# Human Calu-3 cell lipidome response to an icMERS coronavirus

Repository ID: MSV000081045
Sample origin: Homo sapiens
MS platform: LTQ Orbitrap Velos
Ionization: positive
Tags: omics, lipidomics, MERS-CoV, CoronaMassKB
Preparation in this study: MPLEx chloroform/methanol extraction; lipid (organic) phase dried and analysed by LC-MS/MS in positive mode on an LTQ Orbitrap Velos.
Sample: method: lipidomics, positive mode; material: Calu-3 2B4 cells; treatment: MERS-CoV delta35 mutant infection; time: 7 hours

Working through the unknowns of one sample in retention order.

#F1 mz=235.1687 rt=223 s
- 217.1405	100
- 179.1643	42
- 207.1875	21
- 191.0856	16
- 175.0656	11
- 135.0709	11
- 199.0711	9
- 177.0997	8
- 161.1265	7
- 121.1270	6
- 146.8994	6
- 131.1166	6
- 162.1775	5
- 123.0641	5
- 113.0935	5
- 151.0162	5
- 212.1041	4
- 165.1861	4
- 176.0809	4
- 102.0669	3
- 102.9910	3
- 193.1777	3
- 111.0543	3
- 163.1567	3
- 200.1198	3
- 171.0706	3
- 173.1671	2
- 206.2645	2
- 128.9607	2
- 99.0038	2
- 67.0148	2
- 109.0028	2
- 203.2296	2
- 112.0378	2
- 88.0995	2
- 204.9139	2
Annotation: Ion formula probably C15H23O2+. This scan alone may not settle the call. Some main peaks are unassigned, so the spectrum may be mixed.

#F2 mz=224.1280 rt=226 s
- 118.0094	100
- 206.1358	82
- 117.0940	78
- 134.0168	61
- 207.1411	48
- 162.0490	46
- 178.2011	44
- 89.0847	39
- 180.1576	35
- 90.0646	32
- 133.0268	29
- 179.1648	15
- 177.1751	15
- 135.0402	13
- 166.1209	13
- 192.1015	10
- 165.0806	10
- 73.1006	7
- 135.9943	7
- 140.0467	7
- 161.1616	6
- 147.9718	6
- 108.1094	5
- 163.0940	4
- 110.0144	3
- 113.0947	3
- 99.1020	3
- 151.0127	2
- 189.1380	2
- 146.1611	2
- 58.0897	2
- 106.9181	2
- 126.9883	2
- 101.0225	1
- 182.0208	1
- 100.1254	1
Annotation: Ion formula probably C12H18NO3+. This scan alone may not settle the call. Some main peaks are unassigned, so the spectrum may be mixed.

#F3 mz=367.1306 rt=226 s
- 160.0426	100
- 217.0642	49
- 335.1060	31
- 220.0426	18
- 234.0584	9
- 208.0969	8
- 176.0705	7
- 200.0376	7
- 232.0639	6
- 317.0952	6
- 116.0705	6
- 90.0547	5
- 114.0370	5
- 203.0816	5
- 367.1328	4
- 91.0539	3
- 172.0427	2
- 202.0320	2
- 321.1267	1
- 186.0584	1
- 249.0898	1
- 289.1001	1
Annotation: [M+H]+ of C17H22N2O5S, probably COC(=O)C(NC(=O)Cc1ccccc1)C1NC(C(=O)O)C(C)(C)S1. Class: Carboxylic acids and derivatives.
Peaks:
  90.0547 = C3H8NO2+
  114.0370 = C5H8NS+
  116.0705 = C5H10NO2+
  160.0426 = C6H10NO2S+
  176.0705 = C10H10NO2+
  200.0376 = C8H10NO3S+
  203.0816 = C11H11N2O2+
  208.0969 = C11H14NO3+
  220.0426 = C11H10NO2S+
  232.0639 = C9H14NO4S+
  234.0584 = C12H12NO2S+
  317.0952 = C16H17N2O3S+
  335.1060 = C16H19N2O4S+
  367.1328 = precursor
Possible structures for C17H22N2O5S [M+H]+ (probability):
  COC(=O)C(NC(=O)Cc1ccccc1)C1NC(C(=O)O)C(C)(C)S1, p=0.72
  not listed, p=0.28

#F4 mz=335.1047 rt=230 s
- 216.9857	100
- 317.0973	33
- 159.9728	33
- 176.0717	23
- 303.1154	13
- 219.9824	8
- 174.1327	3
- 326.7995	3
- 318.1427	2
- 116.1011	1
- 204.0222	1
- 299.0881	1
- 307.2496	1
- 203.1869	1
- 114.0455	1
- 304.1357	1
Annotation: Composition C16H19N2O4S+; not identified further. This scan alone may not settle the call. Some main peaks are unassigned, so the spectrum may be mixed.

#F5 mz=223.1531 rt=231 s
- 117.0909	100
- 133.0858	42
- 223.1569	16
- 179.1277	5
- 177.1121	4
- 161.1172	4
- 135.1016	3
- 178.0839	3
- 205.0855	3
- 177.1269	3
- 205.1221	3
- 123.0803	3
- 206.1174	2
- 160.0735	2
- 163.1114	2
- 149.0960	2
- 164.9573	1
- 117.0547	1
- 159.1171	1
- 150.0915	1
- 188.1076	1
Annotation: Tentatively 3,6,9,12-Tetraoxatetradecan-1-ol, CCOCCOCCOCCOCCO (C10H22O5, [M+H]+).
Peaks:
  117.0909 = C6H13O2+
  133.0858 = C6H13O3+
  177.1121 = C8H17O4+
  179.1277 = C8H19O4+
Possible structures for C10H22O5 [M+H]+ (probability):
  3,6,9,12-Tetraoxatetradecan-1-ol, CCOCCOCCOCCOCCO, p=0.68
  not listed, p=0.32

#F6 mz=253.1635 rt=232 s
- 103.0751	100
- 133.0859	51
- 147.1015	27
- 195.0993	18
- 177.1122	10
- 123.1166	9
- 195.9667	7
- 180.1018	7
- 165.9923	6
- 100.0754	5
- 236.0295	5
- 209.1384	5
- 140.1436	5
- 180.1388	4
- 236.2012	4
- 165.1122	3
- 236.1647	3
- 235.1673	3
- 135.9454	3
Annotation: Tentatively 2,5,8,11,14-Pentaoxahexadecan-16-ol, COCCOCCOCCOCCOCCO (C11H24O6, [M+H]+). Class: Organooxygen compounds.
Peaks:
  103.0751 = C5H11O2+
  123.1166 = C9H15+
  133.0859 = C6H13O3+
  147.1015 = C7H15O3+
  177.1122 = C8H17O4+
  209.1384 = C9H21O5+
Possible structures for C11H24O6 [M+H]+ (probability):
  2,5,8,11,14-Pentaoxahexadecan-16-ol, COCCOCCOCCOCCOCCO, p=0.61
  not listed, p=0.39

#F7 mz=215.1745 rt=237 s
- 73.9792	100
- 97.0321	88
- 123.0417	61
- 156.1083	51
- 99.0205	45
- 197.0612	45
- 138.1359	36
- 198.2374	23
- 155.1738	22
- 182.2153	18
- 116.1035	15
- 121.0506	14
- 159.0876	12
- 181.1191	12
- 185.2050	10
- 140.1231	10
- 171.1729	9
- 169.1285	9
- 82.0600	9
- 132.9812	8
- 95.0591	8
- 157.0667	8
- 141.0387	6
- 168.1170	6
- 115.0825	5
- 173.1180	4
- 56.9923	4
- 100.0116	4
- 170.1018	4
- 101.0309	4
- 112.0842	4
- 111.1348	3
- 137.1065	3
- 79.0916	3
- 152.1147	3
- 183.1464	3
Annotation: Composition C11H23N2O2+; not identified further. This scan alone may not settle the call. Some main peaks are unassigned, so the spectrum may be mixed.

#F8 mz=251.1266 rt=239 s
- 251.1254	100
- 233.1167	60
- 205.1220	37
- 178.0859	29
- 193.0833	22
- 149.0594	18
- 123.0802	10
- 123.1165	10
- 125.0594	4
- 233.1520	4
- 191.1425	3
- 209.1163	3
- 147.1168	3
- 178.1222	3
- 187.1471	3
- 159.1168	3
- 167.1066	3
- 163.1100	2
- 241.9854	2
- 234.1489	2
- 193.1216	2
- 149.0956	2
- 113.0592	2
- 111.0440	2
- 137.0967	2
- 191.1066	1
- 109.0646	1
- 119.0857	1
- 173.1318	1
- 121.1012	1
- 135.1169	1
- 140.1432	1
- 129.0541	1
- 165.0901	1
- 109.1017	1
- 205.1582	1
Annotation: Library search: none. No confident formula. Losses from the precursor: H2O to 233.1167, CH2O2 to 205.1220. Fragments with one fitting formula: 125.0594 C7H9O2+, 123.1165 C9H15+, 123.0802 C8H11O+.

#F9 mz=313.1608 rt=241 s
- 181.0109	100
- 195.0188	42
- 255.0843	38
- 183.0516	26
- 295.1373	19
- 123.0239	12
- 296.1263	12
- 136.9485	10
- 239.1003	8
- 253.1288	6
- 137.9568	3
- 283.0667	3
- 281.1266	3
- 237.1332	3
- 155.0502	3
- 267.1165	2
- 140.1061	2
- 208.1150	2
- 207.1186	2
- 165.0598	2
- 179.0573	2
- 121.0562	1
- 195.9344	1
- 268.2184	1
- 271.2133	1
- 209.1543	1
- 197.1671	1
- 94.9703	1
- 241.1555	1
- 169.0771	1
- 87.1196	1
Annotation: Ion formula probably C14H26NaO6+. This scan alone may not settle the call. Some main peaks are unassigned, so the spectrum may be mixed.

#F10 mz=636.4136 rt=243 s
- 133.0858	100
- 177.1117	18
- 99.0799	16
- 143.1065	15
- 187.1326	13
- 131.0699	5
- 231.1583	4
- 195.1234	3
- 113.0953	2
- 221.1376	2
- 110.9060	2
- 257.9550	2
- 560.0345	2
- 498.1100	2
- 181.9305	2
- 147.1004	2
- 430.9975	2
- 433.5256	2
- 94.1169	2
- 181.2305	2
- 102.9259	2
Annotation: Ion formula probably C28H62NO14+.
Peaks:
  99.0799 = C6H11O+
  131.0699 = C6H11O3+
  133.0858 = C6H13O3+
  143.1065 = C8H15O2+
  177.1117 = C8H17O4+
  187.1326 = C10H19O3+
  231.1583 = C12H23O4+
Possible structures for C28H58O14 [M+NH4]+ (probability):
  OCCOCCOCCOCCOCCOCCOCCCCOCCOCCOCCOCCOCCOCCO (in silico), p=0.08
  OCCOCCOCCOCCOCCOCCCCOCCOCCOCCOCCOCCOCCOCCO (in silico), p=0.03
  not listed, p=0.89

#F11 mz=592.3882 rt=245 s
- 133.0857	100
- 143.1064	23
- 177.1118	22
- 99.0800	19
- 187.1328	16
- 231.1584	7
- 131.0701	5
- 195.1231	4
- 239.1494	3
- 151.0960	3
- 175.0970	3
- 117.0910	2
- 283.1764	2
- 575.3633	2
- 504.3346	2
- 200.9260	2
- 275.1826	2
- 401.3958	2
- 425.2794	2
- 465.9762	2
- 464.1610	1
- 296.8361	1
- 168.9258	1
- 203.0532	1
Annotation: Ion formula probably C26H58NO13+.
Peaks:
  99.0800 = C6H11O+
  131.0701 = C6H11O3+
  133.0857 = C6H13O3+
  143.1064 = C8H15O2+
  177.1118 = C8H17O4+
  187.1328 = C10H19O3+
  195.1231 = C8H19O5+
  231.1584 = C12H23O4+
Possible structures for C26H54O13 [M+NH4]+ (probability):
  OCCOCCOCCOCCOCCOCCCCOCCOCCOCCOCCOCCOCCO, p=0.13
  not listed, p=0.87

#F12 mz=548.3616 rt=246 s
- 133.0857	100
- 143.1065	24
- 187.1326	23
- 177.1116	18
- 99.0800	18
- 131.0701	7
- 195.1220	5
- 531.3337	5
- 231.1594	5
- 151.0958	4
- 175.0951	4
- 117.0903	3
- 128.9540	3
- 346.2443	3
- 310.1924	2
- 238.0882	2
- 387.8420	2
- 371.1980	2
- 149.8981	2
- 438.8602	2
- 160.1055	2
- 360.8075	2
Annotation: Ion C24H54NO12+, likely [M+NH4]+ of C24H50O12; structure open. Class: Organooxygen compounds.
Peaks:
  99.0800 = C6H11O+
  131.0701 = C6H11O3+
  133.0857 = C6H13O3+
  143.1065 = C8H15O2+
  177.1116 = C8H17O4+
  187.1326 = C10H19O3+
  195.1220 = C8H19O5+
  231.1594 = C12H23O4+

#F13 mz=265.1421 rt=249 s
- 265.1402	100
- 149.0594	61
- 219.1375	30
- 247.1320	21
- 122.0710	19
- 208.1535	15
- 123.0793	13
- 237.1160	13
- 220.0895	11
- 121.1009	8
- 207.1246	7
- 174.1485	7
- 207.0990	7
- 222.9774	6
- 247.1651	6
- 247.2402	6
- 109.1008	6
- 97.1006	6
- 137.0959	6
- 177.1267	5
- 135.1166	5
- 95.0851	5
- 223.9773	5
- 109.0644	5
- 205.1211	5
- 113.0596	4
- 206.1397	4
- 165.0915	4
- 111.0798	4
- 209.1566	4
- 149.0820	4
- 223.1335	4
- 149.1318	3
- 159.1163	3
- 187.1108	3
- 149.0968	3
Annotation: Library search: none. No confident formula. Losses from the precursor: H2O to 247.1320, CH2O2 to 219.1375. Fragments with one fitting formula: 174.1485 C9H20NO2+, 165.0915 C10H13O2+, 159.1163 C12H15+, 149.1318 C11H17+, 149.0820 C7H9N4+, 137.0959 C9H13O+, 135.1166 C10H15+, 122.0710 C6H8N3+, 121.1009 C9H13+, 113.0596 C6H9O2+, 109.1008 C8H13+, 109.0644 C7H9O+, 97.1006 C7H13+, 95.0851 C7H11+.

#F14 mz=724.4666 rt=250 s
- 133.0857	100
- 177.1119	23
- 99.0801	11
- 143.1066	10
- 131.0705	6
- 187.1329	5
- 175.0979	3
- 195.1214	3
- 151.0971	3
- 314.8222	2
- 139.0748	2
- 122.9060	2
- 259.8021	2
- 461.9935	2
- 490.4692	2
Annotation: Ion formula probably C32H70NO16+.
Peaks:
  99.0801 = C6H11O+
  131.0705 = C6H11O3+
  133.0857 = C6H13O3+
  143.1066 = C8H15O2+
  177.1119 = C8H17O4+
  187.1329 = C10H19O3+
Possible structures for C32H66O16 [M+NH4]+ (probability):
  OCCOCCOCCOCCOCCOCCOCCOCCCCOCCOCCOCCOCCOCCOCCOCCO (in silico), p=0.16
  not listed, p=0.84

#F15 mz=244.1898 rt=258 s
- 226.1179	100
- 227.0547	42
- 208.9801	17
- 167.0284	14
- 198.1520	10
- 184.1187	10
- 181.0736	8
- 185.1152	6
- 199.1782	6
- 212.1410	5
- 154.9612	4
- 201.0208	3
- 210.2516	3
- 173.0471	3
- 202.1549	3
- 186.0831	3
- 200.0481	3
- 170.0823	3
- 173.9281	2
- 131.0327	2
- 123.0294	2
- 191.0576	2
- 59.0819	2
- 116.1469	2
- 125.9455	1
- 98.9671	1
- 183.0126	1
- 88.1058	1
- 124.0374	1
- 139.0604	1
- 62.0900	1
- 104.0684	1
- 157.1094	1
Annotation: Ion formula probably C13H26NO3+. This scan alone may not settle the call. Some main peaks are unassigned, so the spectrum may be mixed.

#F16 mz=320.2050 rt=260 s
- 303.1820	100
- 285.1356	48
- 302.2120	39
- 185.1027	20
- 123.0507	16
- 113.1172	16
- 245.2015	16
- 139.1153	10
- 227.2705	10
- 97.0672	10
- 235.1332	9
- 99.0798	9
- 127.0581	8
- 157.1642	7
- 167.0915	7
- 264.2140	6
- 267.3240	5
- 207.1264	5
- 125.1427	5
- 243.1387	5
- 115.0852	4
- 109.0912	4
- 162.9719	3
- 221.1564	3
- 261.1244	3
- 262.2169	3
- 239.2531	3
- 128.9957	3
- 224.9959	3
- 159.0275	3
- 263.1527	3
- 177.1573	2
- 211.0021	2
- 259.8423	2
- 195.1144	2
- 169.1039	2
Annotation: Ion formula probably C15H30NO6+. This scan alone may not settle the call. Some main peaks are unassigned, so the spectrum may be mixed.
